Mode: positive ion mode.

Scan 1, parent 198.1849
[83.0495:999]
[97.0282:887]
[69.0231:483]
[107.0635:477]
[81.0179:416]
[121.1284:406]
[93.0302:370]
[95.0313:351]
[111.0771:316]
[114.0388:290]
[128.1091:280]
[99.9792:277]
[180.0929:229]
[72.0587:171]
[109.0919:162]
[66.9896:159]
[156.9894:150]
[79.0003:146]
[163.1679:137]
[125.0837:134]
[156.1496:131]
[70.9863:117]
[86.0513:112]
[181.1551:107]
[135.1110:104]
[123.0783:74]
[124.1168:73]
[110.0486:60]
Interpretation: Best ion formula, uncertain: C12H24NO+. Some main peaks are unassigned, so the spectrum may be mixed. It comes off at 77.1 min. Energy setting: 35.

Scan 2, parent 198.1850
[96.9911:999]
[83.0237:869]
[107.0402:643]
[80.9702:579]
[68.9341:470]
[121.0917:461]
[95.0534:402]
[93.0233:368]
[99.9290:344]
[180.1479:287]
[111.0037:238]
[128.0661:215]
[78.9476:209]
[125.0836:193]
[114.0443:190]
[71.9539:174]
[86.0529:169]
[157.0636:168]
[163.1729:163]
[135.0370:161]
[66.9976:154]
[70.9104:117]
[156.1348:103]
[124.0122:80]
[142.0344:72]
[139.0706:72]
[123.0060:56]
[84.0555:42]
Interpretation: Best ion formula, uncertain: C12H24NO+. Some main peaks are unassigned, so the spectrum may be mixed. It comes off at 77.5 min. Energy setting: 35.

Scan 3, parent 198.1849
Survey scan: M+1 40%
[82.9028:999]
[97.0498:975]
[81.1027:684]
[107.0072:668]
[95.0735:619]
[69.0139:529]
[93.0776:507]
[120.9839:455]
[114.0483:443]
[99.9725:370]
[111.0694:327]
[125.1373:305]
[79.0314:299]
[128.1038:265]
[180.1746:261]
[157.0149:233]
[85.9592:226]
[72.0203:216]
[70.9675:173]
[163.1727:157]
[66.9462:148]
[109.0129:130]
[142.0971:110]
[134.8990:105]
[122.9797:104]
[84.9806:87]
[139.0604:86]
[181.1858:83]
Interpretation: Precursor loses H2O to 180.1746. It comes off at 78.8 min. Energy setting: 35.

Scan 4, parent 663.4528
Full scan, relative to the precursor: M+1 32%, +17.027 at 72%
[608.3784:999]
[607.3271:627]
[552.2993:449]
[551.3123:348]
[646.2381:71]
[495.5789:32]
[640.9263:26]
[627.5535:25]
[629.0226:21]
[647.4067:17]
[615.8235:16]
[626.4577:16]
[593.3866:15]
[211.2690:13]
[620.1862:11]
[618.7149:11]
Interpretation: The ion is C42H64O4P+. This scan alone may not settle the call. Some main peaks are unassigned, so the spectrum may be mixed. It comes off at 77.9 min. Energy setting: 35.

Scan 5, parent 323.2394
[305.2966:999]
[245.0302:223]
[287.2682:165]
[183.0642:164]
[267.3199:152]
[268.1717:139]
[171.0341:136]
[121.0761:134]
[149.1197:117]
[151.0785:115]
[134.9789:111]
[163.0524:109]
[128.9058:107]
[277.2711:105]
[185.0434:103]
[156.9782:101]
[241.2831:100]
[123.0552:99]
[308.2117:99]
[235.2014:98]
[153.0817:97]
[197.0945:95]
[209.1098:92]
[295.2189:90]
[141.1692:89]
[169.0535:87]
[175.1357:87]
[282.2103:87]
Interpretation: Fragments with one fitting formula: 123.0552 C6H7N2O+, 121.0761 C7H9N2+. It comes off at 79.0 min. Energy setting: 35.

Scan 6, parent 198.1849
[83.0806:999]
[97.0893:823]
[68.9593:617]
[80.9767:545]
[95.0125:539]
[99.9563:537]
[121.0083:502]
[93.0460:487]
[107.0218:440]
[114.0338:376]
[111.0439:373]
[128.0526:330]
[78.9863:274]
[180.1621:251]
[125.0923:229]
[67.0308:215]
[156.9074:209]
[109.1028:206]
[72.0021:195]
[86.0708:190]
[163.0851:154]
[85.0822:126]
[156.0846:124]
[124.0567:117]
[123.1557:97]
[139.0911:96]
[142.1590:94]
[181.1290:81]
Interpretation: Fragments with one fitting formula: 142.1590 C9H20N+. It comes off at 77.9 min. Energy setting: 35.

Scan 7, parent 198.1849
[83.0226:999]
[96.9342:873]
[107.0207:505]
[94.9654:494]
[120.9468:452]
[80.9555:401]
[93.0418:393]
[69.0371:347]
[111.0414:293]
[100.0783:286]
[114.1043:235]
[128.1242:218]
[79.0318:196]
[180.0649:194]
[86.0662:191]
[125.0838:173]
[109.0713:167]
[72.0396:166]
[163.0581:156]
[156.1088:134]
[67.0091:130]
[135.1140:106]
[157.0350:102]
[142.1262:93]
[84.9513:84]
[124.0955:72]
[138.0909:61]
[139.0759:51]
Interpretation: Best ion formula, uncertain: C12H24NO+. Some main peaks are unassigned, so the spectrum may be mixed. It comes off at 78.3 min. Energy setting: 35.

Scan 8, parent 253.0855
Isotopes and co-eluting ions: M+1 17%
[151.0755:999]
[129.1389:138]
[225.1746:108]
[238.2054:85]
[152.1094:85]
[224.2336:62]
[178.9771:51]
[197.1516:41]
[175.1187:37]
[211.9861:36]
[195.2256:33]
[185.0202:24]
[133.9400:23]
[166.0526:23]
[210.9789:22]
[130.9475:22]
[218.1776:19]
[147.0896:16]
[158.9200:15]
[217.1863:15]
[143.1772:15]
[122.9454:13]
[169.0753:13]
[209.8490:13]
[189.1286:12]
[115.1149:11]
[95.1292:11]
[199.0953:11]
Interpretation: Fragments with one fitting formula: 129.1389 C7H17N2+. Formula candidates: C16H13O3+ (21% of fragment height). It comes off at 78.1 min. Energy setting: 35.

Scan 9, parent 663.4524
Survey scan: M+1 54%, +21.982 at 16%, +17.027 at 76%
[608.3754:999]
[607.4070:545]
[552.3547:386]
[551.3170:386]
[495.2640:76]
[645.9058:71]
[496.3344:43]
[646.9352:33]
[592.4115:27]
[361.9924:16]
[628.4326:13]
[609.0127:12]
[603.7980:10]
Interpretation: Best ion formula, uncertain: C42H64O4P+. The call may need more than this one scan. Some main peaks are unassigned, so the spectrum may be mixed. It comes off at 78.3 min. Energy setting: 35.

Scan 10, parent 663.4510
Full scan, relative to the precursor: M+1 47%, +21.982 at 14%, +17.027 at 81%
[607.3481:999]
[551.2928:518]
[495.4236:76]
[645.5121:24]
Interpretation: The ion is C42H64O4P+. This scan alone may not settle the call. Some main peaks are unassigned, so the spectrum may be mixed. It comes off at 77.7 min. Energy setting: 35.

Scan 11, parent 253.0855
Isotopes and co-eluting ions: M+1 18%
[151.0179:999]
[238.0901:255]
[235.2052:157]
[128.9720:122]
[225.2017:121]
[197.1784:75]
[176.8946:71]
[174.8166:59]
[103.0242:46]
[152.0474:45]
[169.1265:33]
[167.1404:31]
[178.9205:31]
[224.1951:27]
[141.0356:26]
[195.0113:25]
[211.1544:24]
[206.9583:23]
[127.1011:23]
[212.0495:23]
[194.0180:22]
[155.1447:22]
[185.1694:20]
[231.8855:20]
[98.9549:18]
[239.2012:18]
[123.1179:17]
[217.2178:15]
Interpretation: Formula candidates: C16H13O3+ (22% of fragment height). It comes off at 77.3 min. Energy setting: 35.

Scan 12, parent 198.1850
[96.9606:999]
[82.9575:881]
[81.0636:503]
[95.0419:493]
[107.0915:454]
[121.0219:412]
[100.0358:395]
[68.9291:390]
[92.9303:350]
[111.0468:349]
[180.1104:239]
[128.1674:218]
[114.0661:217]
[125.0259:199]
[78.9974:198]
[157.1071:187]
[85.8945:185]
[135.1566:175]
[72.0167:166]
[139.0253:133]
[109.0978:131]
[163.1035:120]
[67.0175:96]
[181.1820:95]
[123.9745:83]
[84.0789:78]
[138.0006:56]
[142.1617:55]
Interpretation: Best ion formula, uncertain: C12H24NO+. Some main peaks are unassigned, so the spectrum may be mixed. It comes off at 77.0 min. Energy setting: 35.

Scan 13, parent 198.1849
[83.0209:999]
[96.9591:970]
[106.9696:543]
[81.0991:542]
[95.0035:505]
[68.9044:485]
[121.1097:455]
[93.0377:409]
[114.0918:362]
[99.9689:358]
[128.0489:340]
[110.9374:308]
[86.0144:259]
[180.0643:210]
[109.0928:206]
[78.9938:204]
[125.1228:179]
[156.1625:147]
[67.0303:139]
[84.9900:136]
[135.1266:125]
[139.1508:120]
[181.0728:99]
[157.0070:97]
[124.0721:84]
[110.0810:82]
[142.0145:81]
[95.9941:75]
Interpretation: Best ion formula, uncertain: C12H24NO+. Some main peaks are unassigned, so the spectrum may be mixed. The spectrum may be mixed. It comes off at 78.0 min. Energy setting: 35.

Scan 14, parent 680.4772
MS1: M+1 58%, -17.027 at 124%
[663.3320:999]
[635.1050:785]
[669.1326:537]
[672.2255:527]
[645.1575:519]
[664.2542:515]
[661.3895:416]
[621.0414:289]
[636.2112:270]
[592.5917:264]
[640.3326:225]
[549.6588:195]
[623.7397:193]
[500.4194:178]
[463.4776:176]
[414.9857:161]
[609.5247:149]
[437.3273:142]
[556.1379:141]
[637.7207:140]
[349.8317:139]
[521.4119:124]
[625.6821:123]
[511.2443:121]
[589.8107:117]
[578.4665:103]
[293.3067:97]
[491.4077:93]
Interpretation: Best ion formula, uncertain: C42H67NO4P+. Another ion of the same compound would help confirm this. Some main peaks are unassigned, so the spectrum may be mixed. It comes off at 77.7 min. Energy setting: 35.

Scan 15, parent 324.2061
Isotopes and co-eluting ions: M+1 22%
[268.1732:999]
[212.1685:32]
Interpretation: Best ion formula, uncertain: C20H26N3O+. This scan alone may not settle the call. Some main peaks are unassigned, so the spectrum may be mixed. It comes off at 79.1 min. Energy setting: 35.

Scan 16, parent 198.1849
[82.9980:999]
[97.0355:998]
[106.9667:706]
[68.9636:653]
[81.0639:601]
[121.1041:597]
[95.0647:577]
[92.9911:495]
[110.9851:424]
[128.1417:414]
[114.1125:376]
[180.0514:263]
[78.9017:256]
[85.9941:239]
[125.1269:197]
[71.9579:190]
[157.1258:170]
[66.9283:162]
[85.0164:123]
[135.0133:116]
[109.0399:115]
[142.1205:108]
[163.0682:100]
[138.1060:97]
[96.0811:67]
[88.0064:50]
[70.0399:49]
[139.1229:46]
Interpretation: Best ion formula, uncertain: C12H24NO+. Some main peaks are unassigned, so the spectrum may be mixed. It comes off at 78.4 min. Energy setting: 35.

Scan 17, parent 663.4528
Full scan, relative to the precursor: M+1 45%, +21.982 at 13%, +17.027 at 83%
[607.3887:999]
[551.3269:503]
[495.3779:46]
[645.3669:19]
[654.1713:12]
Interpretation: [M+H]+ of C42H63O4P; probably Tris(2,4-di-tert-butylphenyl)phosphate, CC(C)(C)c1ccc(OP(=O)(Oc2ccc(C(C)(C)C)cc2C(C)(C)C)Oc2ccc(C(C)(C)C)cc2C(C)(C)C)c(C(C)(C)C)c1 or a near isomer. Class: Organic phosphoric acids and derivatives. It comes off at 77.7 min. Energy setting: 35.
Peak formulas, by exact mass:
  551.3269 = C34H48O4P+
  607.3887 = C38H56O4P+ (loss of C4H8)
Candidates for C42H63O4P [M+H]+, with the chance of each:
  Tris(2,4-di-tert-butylphenyl)phosphate, CC(C)(C)c1ccc(OP(=O)(Oc2ccc(C(C)(C)C)cc2C(C)(C)C)Oc2ccc(C(C)(C)C)cc2C(C)(C)C)c(C(C)(C)C)c1 20%
  other 80%

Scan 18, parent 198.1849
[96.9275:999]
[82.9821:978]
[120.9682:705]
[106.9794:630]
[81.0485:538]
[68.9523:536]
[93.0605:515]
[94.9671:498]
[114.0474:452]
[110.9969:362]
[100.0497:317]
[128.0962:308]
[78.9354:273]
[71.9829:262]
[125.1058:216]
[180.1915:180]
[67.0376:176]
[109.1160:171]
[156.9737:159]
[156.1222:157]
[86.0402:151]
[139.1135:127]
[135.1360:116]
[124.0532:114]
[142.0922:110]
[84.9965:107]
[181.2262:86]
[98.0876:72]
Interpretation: Best ion formula, uncertain: C12H24NO+. Some main peaks are unassigned, so the spectrum may be mixed. It comes off at 78.8 min. Energy setting: 35.

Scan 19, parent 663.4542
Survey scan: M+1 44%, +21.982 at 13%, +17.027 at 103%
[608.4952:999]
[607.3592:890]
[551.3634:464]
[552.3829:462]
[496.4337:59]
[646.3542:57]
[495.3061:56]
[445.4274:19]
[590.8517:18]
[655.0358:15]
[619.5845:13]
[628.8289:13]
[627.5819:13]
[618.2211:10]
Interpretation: The ion is C42H64O4P+. This scan alone may not settle the call. Some main peaks are unassigned, so the spectrum may be mixed. It comes off at 77.9 min. Energy setting: 35.

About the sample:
MS platform: LTQ-FT (Thermo Fisher Scientific)
This injection: a blank or control run
Study: LC-MS analysis of parsley
